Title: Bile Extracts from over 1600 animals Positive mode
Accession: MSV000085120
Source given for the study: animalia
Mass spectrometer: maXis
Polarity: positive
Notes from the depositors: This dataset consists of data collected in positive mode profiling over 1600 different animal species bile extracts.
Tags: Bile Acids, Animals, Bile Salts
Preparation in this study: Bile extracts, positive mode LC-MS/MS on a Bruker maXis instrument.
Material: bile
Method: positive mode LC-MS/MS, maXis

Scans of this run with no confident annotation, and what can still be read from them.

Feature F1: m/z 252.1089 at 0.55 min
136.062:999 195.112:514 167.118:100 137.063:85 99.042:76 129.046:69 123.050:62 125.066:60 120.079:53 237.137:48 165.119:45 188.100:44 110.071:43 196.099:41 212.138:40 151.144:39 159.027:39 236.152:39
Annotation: Tentatively Deoxyadenosine, Nc1ncnc2c1ncn2C1CC(O)C(CO)O1 or a related isomer (C10H13N5O3, [M+H]+).
Ranked candidates for C10H13N5O3 [M+H]+: Deoxyadenosine, Nc1ncnc2c1ncn2C1CC(O)C(CO)O1 (0.39) | 5'-deoxyadenosine, CC1OC(n2cnc3c(N)ncnc32)C(O)C1O (0.06) | cordycepin, Nc1ncnc2c1ncn2C1OC(CO)CC1O (0.05) | none of these (0.50)
Peaks: 110.071: C5H8N3+ | 129.046: C8H5N2+ | 136.062: C5H6N5+

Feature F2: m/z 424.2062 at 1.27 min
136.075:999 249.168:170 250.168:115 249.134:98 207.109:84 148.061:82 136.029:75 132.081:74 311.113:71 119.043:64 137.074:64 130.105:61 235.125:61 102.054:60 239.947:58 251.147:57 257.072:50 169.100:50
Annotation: Ion C20H30N3O7+, likely [M+H]+ of C20H29N3O7; structure open. This scan alone may not settle the call.
Ranked candidates for C20H29N3O7 [M+H]+: Tyr-Leu-Glu, CC(C)CC(NC(=O)C(N)Cc1ccc(O)cc1)C(=O)NC(CCC(=O)O)C(=O)O (0.09) | Leu-Tyr-Glu, CC(C)CC(N)C(=O)NC(Cc1ccc(O)cc1)C(=O)NC(CCC(=O)O)C(=O)O (0.05) | Tyr-Glu-Leu, CC(C)CC(NC(=O)C(CCC(=O)O)NC(=O)C(N)Cc1ccc(O)cc1)C(=O)O (0.04) | Tyr-Ile-Glu, CCC(C)C(NC(=O)C(N)Cc1ccc(O)cc1)C(=O)NC(CCC(=O)O)C(=O)O (0.03) | Ile-Tyr-Glu, CCC(C)C(N)C(=O)NC(Cc1ccc(O)cc1)C(=O)NC(CCC(=O)O)C(=O)O (0.03) | none of these (0.76)
Peaks: 102.054: C4H8NO2+ | 132.081: C9H10N+ | 136.075: C8H10NO+ | 148.061: C5H10NO4+ | 169.100: C13H13+ | 249.134: C11H21O6+ | 249.168: C12H25O5+ | 251.147: C11H23O6+ | 311.113: C15H19O7+

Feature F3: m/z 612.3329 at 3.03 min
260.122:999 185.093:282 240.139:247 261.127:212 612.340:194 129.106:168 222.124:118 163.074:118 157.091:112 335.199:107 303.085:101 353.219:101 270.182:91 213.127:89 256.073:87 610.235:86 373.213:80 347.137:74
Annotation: Tentative composition C30H47N5NaO7+. This ion alone may not settle the call.
Peaks: 185.093: C11H14NaO+ | 213.127: C15H17O+ | 240.139: C16H18NO+ | 612.340: C30H47N5NaO7+ (precursor)

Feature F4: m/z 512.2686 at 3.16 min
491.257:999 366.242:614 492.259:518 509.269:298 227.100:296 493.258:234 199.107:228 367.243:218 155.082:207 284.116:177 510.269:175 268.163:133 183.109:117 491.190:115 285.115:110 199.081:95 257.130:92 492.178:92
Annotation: Tentative composition C26H42NO7S+. This scan alone may not settle the call. Some main peaks are unassigned, so the spectrum may be mixed.

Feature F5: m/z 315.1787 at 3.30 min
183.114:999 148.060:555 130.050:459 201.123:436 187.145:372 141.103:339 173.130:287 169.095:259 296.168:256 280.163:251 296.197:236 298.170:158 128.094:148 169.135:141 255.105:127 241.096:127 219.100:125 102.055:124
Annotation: Tentative composition C16H27O6+. This ion alone may not settle the call. Some main peaks are unassigned, so the spectrum may be mixed.

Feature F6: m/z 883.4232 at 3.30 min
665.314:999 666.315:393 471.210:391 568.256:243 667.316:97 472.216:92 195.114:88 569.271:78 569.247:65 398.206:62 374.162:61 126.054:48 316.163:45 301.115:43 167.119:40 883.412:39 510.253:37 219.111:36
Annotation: Tentative composition C36H73N2O18P2+. This ion alone may not settle the call.
Peaks: 126.054: C6H8NO2+ | 195.114: C8H20O3P+ | 398.206: C20H33NO5P+ | 568.256: C24H42NO14+

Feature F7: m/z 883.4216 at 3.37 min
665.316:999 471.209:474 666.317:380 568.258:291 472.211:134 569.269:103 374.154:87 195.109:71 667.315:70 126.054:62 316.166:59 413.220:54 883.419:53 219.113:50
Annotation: Tentatively the lipid LPC 10:1;O2 (C18H36NO9P, [2M+H]+). This ion alone may not settle the call.
Peaks: 126.054: C6H8NO2+

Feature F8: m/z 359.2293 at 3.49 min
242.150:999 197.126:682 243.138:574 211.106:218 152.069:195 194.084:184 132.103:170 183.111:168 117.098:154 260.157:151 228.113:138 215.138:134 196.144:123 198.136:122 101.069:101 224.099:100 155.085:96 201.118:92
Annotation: Small ions: 132.103 C6H14NO2+, 101.069 C4H9N2O+. No formula scored well. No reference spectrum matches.
